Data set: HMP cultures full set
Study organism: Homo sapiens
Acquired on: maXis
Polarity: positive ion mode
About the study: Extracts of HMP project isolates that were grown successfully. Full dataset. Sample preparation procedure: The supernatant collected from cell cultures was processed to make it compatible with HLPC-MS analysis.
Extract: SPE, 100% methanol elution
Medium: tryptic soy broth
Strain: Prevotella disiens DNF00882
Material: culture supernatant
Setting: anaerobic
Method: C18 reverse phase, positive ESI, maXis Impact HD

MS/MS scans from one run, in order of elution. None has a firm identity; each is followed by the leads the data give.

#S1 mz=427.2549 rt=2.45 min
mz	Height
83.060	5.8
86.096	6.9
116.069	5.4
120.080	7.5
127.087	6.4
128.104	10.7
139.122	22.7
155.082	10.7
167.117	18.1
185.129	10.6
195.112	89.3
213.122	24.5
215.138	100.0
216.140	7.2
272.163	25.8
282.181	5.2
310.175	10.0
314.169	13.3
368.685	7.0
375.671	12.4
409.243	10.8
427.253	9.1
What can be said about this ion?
Ion C20H35N4O6+, likely [M+H]+ of C20H34N4O6; structure open. Estimated probability 0.80.
Fragment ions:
- 83.060 C4H7N2+
- 86.096 C5H12N+
- 120.080 C8H10N+
- 127.087 C6H11N2O+
- 139.122 C8H15N2+
- 167.117 C9H15N2O+
- 185.129 C9H17N2O2+
- 195.112 C10H15N2O2+
- 213.122 C10H17N2O3+
- 215.138 C10H19N2O3+
- 272.163 C17H22NO2+ loss of C3H13N3O4
- 282.181 C14H24N3O3+ loss of C6H11NO3
- 310.175 C15H24N3O4+ loss of C5H11NO2
- 314.169 C14H24N3O5+ loss of C6H11NO
- 409.243 C20H33N4O5+ loss of H2O
- 427.253 C20H35N4O6+ (precursor)

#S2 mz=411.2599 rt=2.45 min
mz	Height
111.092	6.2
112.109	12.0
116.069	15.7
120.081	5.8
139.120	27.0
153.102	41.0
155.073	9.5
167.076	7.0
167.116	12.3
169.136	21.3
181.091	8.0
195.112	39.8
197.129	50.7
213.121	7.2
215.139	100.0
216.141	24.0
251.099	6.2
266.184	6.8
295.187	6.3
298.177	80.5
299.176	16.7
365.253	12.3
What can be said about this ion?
Ion C20H35N4O5+, likely [M+H]+ of C20H34N4O5; structure open. Estimated probability 0.88.
Fragment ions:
- 111.092 C6H11N2+
- 120.081 C8H10N+
- 153.102 C8H13N2O+
- 167.116 C9H15N2O+
- 195.112 C10H15N2O2+
- 197.129 C10H17N2O2+
- 215.139 C10H19N2O3+ loss of C10H16N2O2
- 266.184 C14H24N3O2+ loss of C6H11NO3
- 299.176 C18H23N2O2+ loss of C2H12N2O3
- 365.253 C19H33N4O3+ loss of CH2O2

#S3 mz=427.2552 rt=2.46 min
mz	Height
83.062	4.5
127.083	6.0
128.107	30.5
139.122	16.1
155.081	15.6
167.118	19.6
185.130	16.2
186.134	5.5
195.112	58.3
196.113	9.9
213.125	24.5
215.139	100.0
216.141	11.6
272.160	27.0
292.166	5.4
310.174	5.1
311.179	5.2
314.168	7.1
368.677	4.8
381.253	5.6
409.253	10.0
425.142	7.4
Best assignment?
Ion C20H35N4O6+, likely [M+H]+ of C20H34N4O6; structure open. A better scan would help confirm this. Estimated probability 0.76.
Fragment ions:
- 128.107 C7H14NO+
- 139.122 C8H15N2+
- 155.081 C7H11N2O2+
- 167.118 C9H15N2O+
- 195.112 C10H15N2O2+
- 213.125 C13H15N3+•
- 215.139 C10H19N2O3+
- 272.160 C12H22N3O4+ loss of C8H13NO2
- 310.174 C15H24N3O4+ loss of C5H11NO2
- 314.168 C14H24N3O5+ loss of C6H11NO

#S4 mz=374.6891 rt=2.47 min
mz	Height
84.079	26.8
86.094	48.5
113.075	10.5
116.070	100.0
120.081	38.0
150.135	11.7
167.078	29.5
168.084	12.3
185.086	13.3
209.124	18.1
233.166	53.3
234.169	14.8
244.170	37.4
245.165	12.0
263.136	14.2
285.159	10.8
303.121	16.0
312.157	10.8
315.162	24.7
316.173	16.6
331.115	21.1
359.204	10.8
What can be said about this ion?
Small ions: 120.081 C8H10N+, 116.070 C5H10NO2+.

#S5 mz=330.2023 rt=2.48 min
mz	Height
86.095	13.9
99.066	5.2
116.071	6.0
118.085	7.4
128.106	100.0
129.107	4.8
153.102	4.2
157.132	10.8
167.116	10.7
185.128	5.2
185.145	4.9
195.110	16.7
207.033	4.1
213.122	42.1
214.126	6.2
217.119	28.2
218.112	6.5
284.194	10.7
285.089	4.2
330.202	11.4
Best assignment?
Tentative composition C15H28N3O5+. Estimated probability 0.77.
Fragment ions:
- 86.095 C5H12N+
- 116.071 C5H10NO2+
- 118.085 C5H12NO2+
- 128.106 C7H14NO+
- 153.102 C8H13N2O+ loss of C7H15NO4
- 157.132 C8H17N2O+ loss of C7H11NO4
- 167.116 C9H15N2O+ loss of C6H13NO4
- 185.128 C9H17N2O2+ loss of C6H11NO3
- 213.122 C10H17N2O3+ loss of C5H11NO2
- 217.119 C12H15N3O+•
- 218.112 C8H16N3O4+ loss of C7H12O
- 284.194 C14H26N3O3+ loss of CH2O2
- 330.202 C15H28N3O5+ (precursor)

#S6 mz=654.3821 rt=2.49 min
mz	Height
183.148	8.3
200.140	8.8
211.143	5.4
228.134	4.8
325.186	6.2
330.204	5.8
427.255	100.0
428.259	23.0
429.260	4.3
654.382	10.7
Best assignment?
Tentatively CCC(C)C(NC(=O)C(N)CC(N)=O)C(=O)N1CCCC1C(=O)N1CCCC1C(=O)NC(CC(C)C)C(=O)NC(C(=O)O)C(C)O or a related isomer (C30H51N7O9, [M+H]+). Likely class: Polypeptides. Estimated probability 0.52.
Candidates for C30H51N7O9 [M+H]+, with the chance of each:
- CCC(C)C(NC(=O)C(N)CC(N)=O)C(=O)N1CCCC1C(=O)N1CCCC1C(=O)NC(CC(C)C)C(=O)NC(C(=O)O)C(C)O 0.37
- CC(C)CC(NC(=O)C1CCCN1C(=O)C1CCCN1C(=O)C(CC(C)C)NC(=O)C(N)CC(N)=O)C(=O)NC(C(=O)O)C(C)O 0.06
- none of these 0.57
Fragment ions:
- 183.148 C10H19N2O+
- 200.140 C9H18N3O2+
- 211.143 C11H19N2O2+
- 228.134 C10H18N3O3+

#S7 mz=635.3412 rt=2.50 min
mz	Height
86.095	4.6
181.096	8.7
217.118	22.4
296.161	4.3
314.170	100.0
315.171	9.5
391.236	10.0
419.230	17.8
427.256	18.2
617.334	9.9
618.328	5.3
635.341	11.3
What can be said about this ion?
Ion C30H47N6O9+, likely [M+H]+ of C30H46N6O9; structure open. Estimated probability 0.89.
Candidates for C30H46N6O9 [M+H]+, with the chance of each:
- CC(C)CC(NC(=O)C1CCCN1C(=O)C1CCC(=O)N1)C(=O)N1CCCC1C(=O)N1CCCC1C(=O)NC(C(=O)O)C(C)O (in silico) 0.13
- CCC(C)C(NC(=O)C1CCCN1C(=O)C1CCC(=O)N1)C(=O)N1CCCC1C(=O)N1CCCC1C(=O)NC(C(=O)O)C(C)O (in silico) 0.03
- none of these 0.84
Fragment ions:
- 86.095 C5H12N+
- 181.096 C9H13N2O2+
- 314.170 C14H24N3O5+
- 391.236 C25H31N2O2+
- 419.230 C21H31N4O5+
- 635.341 C30H47N6O9+ (precursor)

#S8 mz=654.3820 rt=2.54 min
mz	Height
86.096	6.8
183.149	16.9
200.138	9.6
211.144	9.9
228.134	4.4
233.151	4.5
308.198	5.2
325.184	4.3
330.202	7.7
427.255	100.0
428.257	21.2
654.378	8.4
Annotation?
Tentatively CCC(C)C(NC(=O)C(N)CC(N)=O)C(=O)N1CCCC1C(=O)N1CCCC1C(=O)NC(CC(C)C)C(=O)NC(C(=O)O)C(C)O or a related isomer (C30H51N7O9, [M+H]+). Estimated probability 0.52.
Candidates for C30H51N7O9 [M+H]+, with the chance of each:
- CCC(C)C(NC(=O)C(N)CC(N)=O)C(=O)N1CCCC1C(=O)N1CCCC1C(=O)NC(CC(C)C)C(=O)NC(C(=O)O)C(C)O 0.37
- CC(C)CC(NC(=O)C1CCCN1C(=O)C1CCCN1C(=O)C(CC(C)C)NC(=O)C(N)CC(N)=O)C(=O)NC(C(=O)O)C(C)O 0.06
- none of these 0.57
Fragment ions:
- 86.096 C5H12N+
- 183.149 C10H19N2O+
- 211.144 C11H19N2O2+
- 228.134 C10H18N3O3+
- 654.378 C30H52N7O9+ (precursor)

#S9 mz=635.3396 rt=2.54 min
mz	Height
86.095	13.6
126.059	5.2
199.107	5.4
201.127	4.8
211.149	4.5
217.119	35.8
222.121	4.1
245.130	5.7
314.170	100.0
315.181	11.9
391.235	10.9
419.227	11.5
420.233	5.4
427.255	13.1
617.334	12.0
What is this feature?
Ion C30H47N6O9+, likely [M+H]+ of C30H46N6O9; structure open. Estimated probability 0.90.
Candidates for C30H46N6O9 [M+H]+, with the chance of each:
- CC(C)CC(NC(=O)C1CCCN1C(=O)C1CCC(=O)N1)C(=O)N1CCCC1C(=O)N1CCCC1C(=O)NC(C(=O)O)C(C)O (in silico) 0.13
- CCC(C)C(NC(=O)C1CCCN1C(=O)C1CCC(=O)N1)C(=O)N1CCCC1C(=O)N1CCCC1C(=O)NC(C(=O)O)C(C)O (in silico) 0.03
- none of these 0.84
Fragment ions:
- 199.107 C9H15N2O3+
- 201.127 C14H17O+
- 211.149 C16H19+
- 245.130 C14H17N2O2+
- 314.170 C14H24N3O5+
- 420.233 C18H34N3O8+

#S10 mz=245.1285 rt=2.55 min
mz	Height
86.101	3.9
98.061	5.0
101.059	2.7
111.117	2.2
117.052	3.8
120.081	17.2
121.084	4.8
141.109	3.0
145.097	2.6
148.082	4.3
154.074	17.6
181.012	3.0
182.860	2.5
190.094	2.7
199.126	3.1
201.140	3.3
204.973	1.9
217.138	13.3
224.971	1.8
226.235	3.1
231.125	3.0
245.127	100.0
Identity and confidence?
Ion C14H17N2O2+, likely [M+H]+ of C14H16N2O2; structure open.

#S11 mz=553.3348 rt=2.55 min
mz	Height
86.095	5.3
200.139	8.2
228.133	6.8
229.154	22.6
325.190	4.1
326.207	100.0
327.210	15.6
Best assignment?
Tentatively CCC(C)C(NC(=O)C(N)CC(N)=O)C(=O)N1CCCC1C(=O)N1CCCC1C(=O)NC(CC(C)C)C(=O)O or a related isomer (C26H44N6O7, [M+H]+). Estimated probability 0.52.
Candidates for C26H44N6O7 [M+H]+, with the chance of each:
- CCC(C)C(NC(=O)C(N)CC(N)=O)C(=O)N1CCCC1C(=O)N1CCCC1C(=O)NC(CC(C)C)C(=O)O 0.30
- CCC(C)C(NC(=O)C1CCCN1C(=O)C1CCCN1C(=O)C(NC(=O)C(N)CC(N)=O)C(C)CC)C(=O)O (in silico) 0.10
- none of these 0.60
Fragment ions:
- 86.095 C5H12N+
- 200.139 C9H18N3O2+
- 228.133 C10H18N3O3+
- 229.154 C11H21N2O3+
- 326.207 C16H28N3O4+

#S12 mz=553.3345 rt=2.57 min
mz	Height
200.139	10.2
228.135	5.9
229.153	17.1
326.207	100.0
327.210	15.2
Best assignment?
Tentatively CCC(C)C(NC(=O)C(N)CC(N)=O)C(=O)N1CCCC1C(=O)N1CCCC1C(=O)NC(CC(C)C)C(=O)O or a related isomer (C26H44N6O7, [M+H]+). Estimated probability 0.52.
Candidates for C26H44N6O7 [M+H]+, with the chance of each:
- CCC(C)C(NC(=O)C(N)CC(N)=O)C(=O)N1CCCC1C(=O)N1CCCC1C(=O)NC(CC(C)C)C(=O)O 0.30
- CCC(C)C(NC(=O)C1CCCN1C(=O)C1CCCN1C(=O)C(NC(=O)C(N)CC(N)=O)C(C)CC)C(=O)O (in silico) 0.10
- none of these 0.60
Fragment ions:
- 200.139 C9H18N3O2+
- 229.153 C11H21N2O3+
- 326.207 C16H28N3O4+

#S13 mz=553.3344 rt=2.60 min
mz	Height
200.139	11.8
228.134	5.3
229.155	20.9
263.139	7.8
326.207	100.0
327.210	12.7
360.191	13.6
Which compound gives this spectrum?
Tentatively CCC(C)C(NC(=O)C(N)CC(N)=O)C(=O)N1CCCC1C(=O)N1CCCC1C(=O)NC(CC(C)C)C(=O)O or a related isomer (C26H44N6O7, [M+H]+). Likely class: Polypeptides. Estimated probability 0.52.
Candidates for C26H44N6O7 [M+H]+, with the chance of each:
- CCC(C)C(NC(=O)C(N)CC(N)=O)C(=O)N1CCCC1C(=O)N1CCCC1C(=O)NC(CC(C)C)C(=O)O 0.36
- CCC(C)C(NC(=O)C1CCCN1C(=O)C1CCCN1C(=O)C(NC(=O)C(N)CC(N)=O)C(C)CC)C(=O)O (in silico) 0.05
- CC(C)CC(NC(=O)C1CCCN1C(=O)C1CCCN1C(=O)C(NC(=O)C(N)CCC(N)=O)C(C)C)C(=O)O (in silico) 0.03
- none of these 0.56
Fragment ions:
- 200.139 C9H18N3O2+
- 228.134 C10H18N3O3+
- 229.155 C11H21N2O3+
- 263.139 C14H19N2O3+
- 326.207 C16H28N3O4+
- 360.191 C19H26N3O4+ loss of C7H19N3O3

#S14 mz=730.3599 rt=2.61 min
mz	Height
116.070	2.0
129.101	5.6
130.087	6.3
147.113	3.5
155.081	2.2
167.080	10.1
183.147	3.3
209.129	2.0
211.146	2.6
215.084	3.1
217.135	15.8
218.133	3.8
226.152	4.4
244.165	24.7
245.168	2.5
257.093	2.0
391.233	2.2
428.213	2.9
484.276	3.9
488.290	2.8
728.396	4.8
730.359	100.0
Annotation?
Ion C35H52N7O8S+, likely [M+H]+ of C35H51N7O8S; structure open. Estimated probability 0.80.
Candidates, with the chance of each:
- CSCCC(NC(=O)C(N)CCC(=O)O)C(=O)N1CCCC1C(=O)NC(Cc1ccccc1)C(=O)N1CCCC1C(=O)NC(CCCCN)C(=O)O as [M+H-H2O]+ 0.12
- CSCCC(NC(=O)C1CCC(=O)N1)C(=O)N1CCCC1C(=O)NC(Cc1ccccc1)C(=O)N1CCCC1C(=O)NC(CCCCN)C(=O)O as [M+H]+ (in silico) 0.10
- none of these 0.78
Fragment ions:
- 116.070 C5H10NO2+
- 129.101 C6H13N2O+
- 130.087 C6H12NO2+
- 147.113 C6H15N2O2+
- 155.081 C7H11N2O2+
- 167.080 C8H11N2O2+
- 211.146 C16H19+
- 226.152 C9H18N6O+•
- 244.165 C11H22N3O3+
- 730.359 C35H52N7O8S+ (precursor)

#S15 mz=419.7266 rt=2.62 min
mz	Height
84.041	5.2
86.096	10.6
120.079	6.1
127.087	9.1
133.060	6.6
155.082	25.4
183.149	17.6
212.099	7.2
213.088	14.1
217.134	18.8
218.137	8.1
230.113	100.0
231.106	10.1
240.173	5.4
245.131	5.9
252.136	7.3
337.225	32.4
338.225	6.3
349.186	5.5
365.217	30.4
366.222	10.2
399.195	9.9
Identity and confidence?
Small ions: 127.087 C6H11N2O+, 86.096 C5H12N+.

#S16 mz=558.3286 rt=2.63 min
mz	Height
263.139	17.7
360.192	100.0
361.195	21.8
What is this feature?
[M+H]+ of C29H43N5O6; probably CC(C)C(N)C(=O)NC(C(=O)N1CCCC1C(=O)N1CCCC1C(=O)NC(Cc1ccccc1)C(=O)O)C(C)C or a near isomer. Estimated probability 0.78.
Candidates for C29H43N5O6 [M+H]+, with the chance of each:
- CC(C)C(N)C(=O)NC(C(=O)N1CCCC1C(=O)N1CCCC1C(=O)NC(Cc1ccccc1)C(=O)O)C(C)C 0.78
- none of these 0.22
Fragment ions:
- 263.139 C14H19N2O3+
- 360.192 C19H26N3O4+ loss of C10H18N2O2

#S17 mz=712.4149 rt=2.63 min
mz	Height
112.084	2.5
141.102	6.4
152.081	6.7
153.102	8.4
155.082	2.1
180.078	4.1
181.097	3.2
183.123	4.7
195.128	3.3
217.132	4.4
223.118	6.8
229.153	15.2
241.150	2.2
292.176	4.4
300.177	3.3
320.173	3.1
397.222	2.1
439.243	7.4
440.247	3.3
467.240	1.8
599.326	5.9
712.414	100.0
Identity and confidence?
No confident match or formula.

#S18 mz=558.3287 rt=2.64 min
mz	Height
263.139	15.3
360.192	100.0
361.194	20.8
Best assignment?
[M+H]+ of C29H43N5O6; probably CC(C)C(N)C(=O)NC(C(=O)N1CCCC1C(=O)N1CCCC1C(=O)NC(Cc1ccccc1)C(=O)O)C(C)C or a near isomer. Estimated probability 0.78.
Candidates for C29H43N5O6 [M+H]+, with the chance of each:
- CC(C)C(N)C(=O)NC(C(=O)N1CCCC1C(=O)N1CCCC1C(=O)NC(Cc1ccccc1)C(=O)O)C(C)C 0.78
- none of these 0.22
Fragment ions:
- 263.139 C14H19N2O3+
- 360.192 C19H26N3O4+ loss of C10H18N2O2

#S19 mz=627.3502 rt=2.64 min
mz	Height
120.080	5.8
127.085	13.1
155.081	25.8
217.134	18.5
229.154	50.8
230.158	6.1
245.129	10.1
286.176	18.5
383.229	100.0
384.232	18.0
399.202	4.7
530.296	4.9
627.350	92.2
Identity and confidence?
[M+H]+ of C32H46N6O7; probably Isoleucine, L-prolyl-phenylalanyl-prolylglycyl-prolyl-, CCC(C)C(NC(=O)C1CCCN1C(=O)CNC(=O)C1CCCN1C(=O)C(Cc1ccccc1)NC(=O)C1CCCN1)C(=O)O or a near isomer. Estimated probability 0.71.
Candidates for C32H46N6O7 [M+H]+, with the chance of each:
- Isoleucine, L-prolyl-phenylalanyl-prolylglycyl-prolyl-, CCC(C)C(NC(=O)C1CCCN1C(=O)CNC(=O)C1CCCN1C(=O)C(Cc1ccccc1)NC(=O)C1CCCN1)C(=O)O 0.71
- CC(C)CC(NC(=O)C1CCCN1C(=O)CNC(=O)C1CCCN1C(=O)C(Cc1ccccc1)NC(=O)C1CCCN1)C(=O)O (in silico) 0.03
- none of these 0.26
Fragment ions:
- 120.080 C8H10N+
- 127.085 C6H11N2O+
- 155.081 C7H11N2O2+
- 217.134 C13H17N2O+
- 229.154 C11H21N2O3+
- 245.129 C14H17N2O2+
- 286.176 C13H24N3O4+
- 399.202 C21H27N4O4+
- 530.296 C27H40N5O6+ loss of C5H7NO
- 627.350 C32H47N6O7+ (precursor)

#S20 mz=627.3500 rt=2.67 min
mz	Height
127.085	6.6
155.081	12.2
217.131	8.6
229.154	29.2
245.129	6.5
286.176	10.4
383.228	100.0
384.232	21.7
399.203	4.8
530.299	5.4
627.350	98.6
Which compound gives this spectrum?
Tentatively Isoleucine, L-prolyl-phenylalanyl-prolylglycyl-prolyl-, CCC(C)C(NC(=O)C1CCCN1C(=O)CNC(=O)C1CCCN1C(=O)C(Cc1ccccc1)NC(=O)C1CCCN1)C(=O)O or a related isomer (C32H46N6O7, [M+H]+). Estimated probability 0.63.
Candidates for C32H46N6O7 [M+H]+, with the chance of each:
- Isoleucine, L-prolyl-phenylalanyl-prolylglycyl-prolyl-, CCC(C)C(NC(=O)C1CCCN1C(=O)CNC(=O)C1CCCN1C(=O)C(Cc1ccccc1)NC(=O)C1CCCN1)C(=O)O 0.63
- none of these 0.37
Fragment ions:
- 127.085 C6H11N2O+
- 155.081 C7H11N2O2+
- 229.154 C11H21N2O3+
- 245.129 C14H17N2O2+
- 286.176 C13H24N3O4+
- 383.228 C18H31N4O5+
- 399.203 C21H27N4O4+
- 627.350 C32H47N6O7+ (precursor)

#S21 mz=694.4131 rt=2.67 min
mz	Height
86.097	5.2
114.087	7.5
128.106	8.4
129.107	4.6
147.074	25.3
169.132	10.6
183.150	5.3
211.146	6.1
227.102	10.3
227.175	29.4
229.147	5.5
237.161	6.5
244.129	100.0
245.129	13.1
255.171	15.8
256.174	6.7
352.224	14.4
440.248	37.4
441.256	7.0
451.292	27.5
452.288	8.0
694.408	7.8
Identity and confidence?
Ion C33H56N7O9+, likely [M+H]+ of C33H55N7O9; structure open. Estimated probability 0.72.
Fragment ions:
- 86.097 C5H12N+
- 128.106 C7H14NO+
- 183.150 C10H19N2O+
- 227.175 C12H23N2O2+
- 245.129 C14H17N2O2+
- 255.171 C13H23N2O3+
- 694.408 C33H56N7O9+ (precursor)

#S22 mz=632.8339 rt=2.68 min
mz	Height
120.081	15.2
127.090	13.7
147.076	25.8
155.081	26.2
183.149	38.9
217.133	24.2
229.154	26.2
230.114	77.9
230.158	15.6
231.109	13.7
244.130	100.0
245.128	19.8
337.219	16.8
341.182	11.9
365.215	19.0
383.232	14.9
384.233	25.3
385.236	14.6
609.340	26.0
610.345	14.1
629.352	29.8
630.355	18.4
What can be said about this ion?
Small ions: 147.076 C5H11N2O3+, 120.081 C8H10N+.
